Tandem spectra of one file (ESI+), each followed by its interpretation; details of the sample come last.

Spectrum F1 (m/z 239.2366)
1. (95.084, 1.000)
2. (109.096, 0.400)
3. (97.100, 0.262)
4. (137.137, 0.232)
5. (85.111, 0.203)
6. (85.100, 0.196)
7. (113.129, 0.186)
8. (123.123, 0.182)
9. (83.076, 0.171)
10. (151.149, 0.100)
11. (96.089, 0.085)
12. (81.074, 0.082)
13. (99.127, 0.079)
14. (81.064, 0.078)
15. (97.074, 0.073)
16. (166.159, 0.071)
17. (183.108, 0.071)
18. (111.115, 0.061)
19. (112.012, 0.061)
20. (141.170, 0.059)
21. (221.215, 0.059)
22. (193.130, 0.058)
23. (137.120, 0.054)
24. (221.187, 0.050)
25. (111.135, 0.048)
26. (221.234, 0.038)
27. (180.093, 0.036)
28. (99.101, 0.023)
C16H31O+; most likely C16H30O as [M+H]+. No structure assigned. It comes off at 7.7 min.
Peak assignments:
85.100: C6H13+
95.084: C7H11+
97.100: C7H13+

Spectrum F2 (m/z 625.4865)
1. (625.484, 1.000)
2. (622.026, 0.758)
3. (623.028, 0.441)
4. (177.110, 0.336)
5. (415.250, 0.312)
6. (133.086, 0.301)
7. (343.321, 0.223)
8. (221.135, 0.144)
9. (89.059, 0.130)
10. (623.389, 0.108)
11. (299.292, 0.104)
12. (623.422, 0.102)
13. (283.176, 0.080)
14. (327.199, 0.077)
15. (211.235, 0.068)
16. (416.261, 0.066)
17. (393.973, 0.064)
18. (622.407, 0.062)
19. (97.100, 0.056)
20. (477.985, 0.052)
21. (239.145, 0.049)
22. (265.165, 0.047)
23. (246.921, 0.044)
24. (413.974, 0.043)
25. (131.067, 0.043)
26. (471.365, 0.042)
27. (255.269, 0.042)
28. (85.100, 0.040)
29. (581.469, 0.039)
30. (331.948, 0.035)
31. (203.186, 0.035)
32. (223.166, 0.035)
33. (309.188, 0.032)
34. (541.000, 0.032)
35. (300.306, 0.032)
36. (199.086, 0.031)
Best ion formula, uncertain: C33H69O10+. This scan alone may not settle the call. Some main peaks are unassigned, so the spectrum may be mixed. It comes off at 7.7 min.

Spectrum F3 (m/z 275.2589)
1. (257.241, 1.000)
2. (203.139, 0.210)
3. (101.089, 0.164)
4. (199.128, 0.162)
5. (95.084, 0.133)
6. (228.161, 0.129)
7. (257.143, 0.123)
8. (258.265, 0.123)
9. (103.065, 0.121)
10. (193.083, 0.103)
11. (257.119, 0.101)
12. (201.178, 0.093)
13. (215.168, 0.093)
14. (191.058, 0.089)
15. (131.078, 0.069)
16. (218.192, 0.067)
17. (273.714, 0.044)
Best ion formula, uncertain: C16H35O3+. This scan alone may not settle the call. Some main peaks are unassigned, so the spectrum may be mixed. It comes off at 7.7 min.

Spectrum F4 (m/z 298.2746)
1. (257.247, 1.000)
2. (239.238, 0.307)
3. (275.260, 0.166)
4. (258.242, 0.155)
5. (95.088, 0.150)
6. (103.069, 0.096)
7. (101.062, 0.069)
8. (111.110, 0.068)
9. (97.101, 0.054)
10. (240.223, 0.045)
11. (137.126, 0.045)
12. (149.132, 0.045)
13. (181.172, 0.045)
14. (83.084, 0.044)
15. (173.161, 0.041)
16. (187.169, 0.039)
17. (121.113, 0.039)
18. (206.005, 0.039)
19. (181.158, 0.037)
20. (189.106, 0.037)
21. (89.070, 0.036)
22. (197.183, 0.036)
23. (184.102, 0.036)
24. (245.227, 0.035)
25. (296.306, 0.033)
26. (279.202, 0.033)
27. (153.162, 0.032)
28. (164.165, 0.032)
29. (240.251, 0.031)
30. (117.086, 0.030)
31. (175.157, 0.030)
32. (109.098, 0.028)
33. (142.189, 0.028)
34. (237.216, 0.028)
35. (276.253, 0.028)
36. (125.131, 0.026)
Best ion formula, uncertain: C18H36NO2+. It comes off at 7.7 min.
Peak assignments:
97.101: C7H13+
149.132: C11H17+
239.238: C16H31O+
257.247: C16H33O2+
258.242: C15H32NO2+

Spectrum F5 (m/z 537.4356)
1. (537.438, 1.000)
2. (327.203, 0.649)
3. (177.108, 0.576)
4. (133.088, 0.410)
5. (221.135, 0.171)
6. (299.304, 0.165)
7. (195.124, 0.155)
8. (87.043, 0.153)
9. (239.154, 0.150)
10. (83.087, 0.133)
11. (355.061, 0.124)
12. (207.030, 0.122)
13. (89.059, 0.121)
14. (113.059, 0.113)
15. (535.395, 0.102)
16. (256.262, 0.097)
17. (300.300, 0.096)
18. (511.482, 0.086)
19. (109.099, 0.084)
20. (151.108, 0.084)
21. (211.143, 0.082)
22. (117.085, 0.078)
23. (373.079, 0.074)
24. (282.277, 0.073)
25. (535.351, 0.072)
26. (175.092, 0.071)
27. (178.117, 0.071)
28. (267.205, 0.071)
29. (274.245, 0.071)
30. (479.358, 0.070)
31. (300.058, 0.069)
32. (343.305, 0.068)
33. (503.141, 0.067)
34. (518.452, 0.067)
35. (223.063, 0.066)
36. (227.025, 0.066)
Best ion formula, uncertain: C29H61O8+. It comes off at 7.7 min.

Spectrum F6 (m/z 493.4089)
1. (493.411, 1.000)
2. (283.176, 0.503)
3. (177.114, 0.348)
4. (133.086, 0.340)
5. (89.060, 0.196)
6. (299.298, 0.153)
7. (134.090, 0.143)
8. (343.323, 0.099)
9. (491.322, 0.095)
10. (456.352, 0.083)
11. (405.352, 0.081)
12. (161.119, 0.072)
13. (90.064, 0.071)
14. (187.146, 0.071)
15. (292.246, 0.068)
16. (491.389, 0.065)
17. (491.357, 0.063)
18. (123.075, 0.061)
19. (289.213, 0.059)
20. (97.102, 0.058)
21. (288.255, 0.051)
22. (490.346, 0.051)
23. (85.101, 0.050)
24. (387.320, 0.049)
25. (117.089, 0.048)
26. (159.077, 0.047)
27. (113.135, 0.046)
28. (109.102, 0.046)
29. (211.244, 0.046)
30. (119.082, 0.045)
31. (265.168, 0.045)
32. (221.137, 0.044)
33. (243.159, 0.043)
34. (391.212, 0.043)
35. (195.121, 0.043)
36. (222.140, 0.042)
Best ion formula, uncertain: C27H57O7+. This scan alone may not settle the call. It comes off at 7.7 min.

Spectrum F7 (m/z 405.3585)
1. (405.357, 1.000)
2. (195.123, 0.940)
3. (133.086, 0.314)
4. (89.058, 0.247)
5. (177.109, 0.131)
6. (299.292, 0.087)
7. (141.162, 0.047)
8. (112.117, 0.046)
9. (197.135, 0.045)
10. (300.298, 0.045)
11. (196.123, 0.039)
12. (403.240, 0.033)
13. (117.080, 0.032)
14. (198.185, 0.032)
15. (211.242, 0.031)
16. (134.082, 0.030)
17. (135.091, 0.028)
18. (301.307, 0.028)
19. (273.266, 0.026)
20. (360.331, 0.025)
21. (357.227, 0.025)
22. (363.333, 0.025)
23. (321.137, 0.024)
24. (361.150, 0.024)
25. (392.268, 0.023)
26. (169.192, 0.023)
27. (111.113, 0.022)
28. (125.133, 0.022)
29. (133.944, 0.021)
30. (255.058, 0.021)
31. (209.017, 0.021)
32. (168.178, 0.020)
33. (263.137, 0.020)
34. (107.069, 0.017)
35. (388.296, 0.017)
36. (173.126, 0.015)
[M+H]+ of C23H48O5; a weak lead is 2-[2-[2-(2-pentadecoxyethoxy)ethoxy]ethoxy]ethanol, CCCCCCCCCCCCCCCOCCOCCOCCOCCO or something close to it. Class: Organooxygen compounds. This scan alone may not settle the call. It comes off at 7.8 min.
Chance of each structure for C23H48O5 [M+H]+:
0.58 2-[2-[2-(2-pentadecoxyethoxy)ethoxy]ethoxy]ethanol, CCCCCCCCCCCCCCCOCCOCCOCCOCCO
0.42 not listed
Peak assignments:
141.162: C10H21+
195.123: C8H19O5+
299.292: C19H39O2+
405.357: C23H49O5+ precursor

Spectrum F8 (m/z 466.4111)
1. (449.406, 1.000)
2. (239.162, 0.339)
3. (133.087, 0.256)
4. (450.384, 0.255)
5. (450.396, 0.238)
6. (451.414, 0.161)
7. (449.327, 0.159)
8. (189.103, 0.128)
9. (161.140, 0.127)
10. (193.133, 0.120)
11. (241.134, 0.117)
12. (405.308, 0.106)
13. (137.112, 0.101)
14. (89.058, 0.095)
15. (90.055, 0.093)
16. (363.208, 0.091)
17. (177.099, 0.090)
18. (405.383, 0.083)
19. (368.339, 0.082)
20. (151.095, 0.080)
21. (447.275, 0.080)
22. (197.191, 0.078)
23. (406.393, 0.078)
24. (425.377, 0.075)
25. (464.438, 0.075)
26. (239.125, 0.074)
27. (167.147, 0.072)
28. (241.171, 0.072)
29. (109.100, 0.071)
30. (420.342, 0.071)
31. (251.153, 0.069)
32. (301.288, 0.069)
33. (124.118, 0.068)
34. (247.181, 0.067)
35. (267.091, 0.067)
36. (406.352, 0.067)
Best ion formula, uncertain: C25H56NO6+. This scan alone may not settle the call. It comes off at 7.8 min.

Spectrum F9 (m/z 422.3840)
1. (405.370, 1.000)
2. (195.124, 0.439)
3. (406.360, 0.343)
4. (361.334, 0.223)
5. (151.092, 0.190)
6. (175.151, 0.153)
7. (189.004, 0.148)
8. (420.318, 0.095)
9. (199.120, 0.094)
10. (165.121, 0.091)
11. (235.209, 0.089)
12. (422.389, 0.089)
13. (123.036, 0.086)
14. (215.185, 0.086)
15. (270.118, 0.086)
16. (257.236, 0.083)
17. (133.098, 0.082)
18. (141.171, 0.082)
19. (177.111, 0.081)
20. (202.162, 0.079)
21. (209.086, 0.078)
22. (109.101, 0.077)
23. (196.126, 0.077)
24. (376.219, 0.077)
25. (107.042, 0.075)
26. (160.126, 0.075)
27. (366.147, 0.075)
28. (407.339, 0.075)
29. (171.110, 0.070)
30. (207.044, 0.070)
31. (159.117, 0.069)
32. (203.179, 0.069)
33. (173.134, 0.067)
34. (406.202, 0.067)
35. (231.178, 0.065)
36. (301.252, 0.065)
Best ion formula, uncertain: C23H52NO5+. This scan alone may not settle the call. It comes off at 7.8 min.

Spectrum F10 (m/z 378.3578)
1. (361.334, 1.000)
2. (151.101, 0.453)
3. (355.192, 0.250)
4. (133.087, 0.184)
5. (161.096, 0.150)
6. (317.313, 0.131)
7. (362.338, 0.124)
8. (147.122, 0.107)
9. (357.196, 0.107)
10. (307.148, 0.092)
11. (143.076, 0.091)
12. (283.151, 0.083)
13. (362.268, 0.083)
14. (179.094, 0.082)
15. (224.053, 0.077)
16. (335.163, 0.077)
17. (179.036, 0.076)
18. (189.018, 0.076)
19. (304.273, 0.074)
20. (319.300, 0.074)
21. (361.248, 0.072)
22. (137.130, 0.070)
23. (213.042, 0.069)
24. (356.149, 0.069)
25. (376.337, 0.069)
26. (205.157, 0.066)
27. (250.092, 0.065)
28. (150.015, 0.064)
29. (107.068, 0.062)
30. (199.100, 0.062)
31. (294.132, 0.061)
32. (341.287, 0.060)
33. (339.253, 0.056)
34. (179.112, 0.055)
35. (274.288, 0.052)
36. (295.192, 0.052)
The ion is C21H48NO4+. This scan alone may not settle the call. It comes off at 7.8 min.

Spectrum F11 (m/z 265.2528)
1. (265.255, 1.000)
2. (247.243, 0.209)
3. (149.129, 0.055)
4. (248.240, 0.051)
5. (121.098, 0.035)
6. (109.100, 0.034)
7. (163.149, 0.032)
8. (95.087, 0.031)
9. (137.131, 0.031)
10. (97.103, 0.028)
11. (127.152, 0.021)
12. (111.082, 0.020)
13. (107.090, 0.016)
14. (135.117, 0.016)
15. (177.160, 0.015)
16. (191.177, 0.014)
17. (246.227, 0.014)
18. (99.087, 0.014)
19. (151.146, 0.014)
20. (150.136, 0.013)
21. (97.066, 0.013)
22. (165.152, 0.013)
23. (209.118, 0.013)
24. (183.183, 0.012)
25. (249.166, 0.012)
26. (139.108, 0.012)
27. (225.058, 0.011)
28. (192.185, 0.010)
Precursor loses H2O to 247.243. Candidate ion formulas, none certain: C18H33O+ 0.94. If C18H33O+: fragment formulas: 247.243 C18H31+, 137.131 C10H17+, 135.117 C10H15+, 109.100 C8H13+, 97.066 C6H9O+. It comes off at 7.8 min.

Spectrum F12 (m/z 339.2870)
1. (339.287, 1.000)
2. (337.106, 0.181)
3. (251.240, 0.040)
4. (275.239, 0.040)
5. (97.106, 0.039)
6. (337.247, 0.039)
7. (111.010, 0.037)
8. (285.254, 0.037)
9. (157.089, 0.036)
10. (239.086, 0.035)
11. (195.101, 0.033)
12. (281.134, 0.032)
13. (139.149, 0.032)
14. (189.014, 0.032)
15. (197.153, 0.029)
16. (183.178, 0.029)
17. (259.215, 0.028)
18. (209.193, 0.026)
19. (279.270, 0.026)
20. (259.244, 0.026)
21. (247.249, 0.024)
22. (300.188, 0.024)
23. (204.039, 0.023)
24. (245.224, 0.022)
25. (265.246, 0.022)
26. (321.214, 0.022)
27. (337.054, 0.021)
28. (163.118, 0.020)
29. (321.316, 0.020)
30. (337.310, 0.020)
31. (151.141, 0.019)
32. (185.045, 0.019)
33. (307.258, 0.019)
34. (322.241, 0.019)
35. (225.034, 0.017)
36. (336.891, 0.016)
Best ion formula, uncertain: C21H39O3+. This scan alone may not settle the call. It comes off at 7.8 min.

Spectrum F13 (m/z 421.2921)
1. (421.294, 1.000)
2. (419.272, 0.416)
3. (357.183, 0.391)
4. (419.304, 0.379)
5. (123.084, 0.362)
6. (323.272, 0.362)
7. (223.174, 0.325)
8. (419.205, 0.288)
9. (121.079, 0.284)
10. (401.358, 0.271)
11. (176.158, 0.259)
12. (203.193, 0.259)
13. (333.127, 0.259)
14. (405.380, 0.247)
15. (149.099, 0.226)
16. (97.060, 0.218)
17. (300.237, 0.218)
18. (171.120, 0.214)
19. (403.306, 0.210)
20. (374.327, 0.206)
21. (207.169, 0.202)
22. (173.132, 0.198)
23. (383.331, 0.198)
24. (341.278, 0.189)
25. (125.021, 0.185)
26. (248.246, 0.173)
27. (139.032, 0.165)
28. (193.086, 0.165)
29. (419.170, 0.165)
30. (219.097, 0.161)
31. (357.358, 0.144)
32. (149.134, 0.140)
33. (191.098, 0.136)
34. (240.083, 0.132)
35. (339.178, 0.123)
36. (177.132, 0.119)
Best ion formula, uncertain: C23H42NaO5+. Another ion of the same compound would help confirm this. Some main peaks are unassigned, so the spectrum may be mixed. It comes off at 7.8 min.

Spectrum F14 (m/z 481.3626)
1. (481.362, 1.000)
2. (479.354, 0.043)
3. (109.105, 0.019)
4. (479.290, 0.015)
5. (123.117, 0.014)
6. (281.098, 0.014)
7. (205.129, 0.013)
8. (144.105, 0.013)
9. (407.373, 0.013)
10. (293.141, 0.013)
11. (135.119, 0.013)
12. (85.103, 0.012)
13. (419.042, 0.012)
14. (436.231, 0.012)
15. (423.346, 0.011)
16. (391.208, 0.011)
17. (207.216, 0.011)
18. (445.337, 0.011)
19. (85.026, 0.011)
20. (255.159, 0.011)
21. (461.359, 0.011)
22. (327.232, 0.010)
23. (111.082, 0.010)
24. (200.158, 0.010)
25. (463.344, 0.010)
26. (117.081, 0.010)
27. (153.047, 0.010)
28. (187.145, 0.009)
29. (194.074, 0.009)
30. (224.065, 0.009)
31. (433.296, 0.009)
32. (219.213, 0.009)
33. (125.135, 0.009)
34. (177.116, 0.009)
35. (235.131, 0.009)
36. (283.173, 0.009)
Precursor loses HF to 461.359. Fragments with one fitting formula: 123.117 C9H15+. It comes off at 7.8 min.

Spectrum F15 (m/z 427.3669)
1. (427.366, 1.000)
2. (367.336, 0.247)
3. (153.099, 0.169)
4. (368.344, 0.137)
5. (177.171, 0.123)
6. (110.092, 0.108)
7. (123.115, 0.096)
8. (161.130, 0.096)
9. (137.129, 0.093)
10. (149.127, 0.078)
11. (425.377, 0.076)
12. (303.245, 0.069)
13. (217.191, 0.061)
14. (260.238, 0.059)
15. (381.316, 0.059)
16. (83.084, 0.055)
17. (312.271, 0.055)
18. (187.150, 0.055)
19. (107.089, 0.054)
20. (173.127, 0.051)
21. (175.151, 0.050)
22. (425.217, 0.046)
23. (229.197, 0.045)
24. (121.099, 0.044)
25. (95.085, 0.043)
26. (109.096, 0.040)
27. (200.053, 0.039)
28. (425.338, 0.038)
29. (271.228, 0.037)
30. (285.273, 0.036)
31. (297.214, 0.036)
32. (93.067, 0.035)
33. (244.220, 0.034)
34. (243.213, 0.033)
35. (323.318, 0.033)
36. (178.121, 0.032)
Best ion formula, uncertain: C28H47N2O+. This scan alone may not settle the call. It comes off at 7.8 min.

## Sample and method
Sample origin: Homo sapiens
MS platform: maXis
Preparation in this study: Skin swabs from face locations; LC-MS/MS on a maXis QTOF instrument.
This injection: treatment: no cleanser (washout, water only); time: end of washout, week 4; material: facial skin swab
Data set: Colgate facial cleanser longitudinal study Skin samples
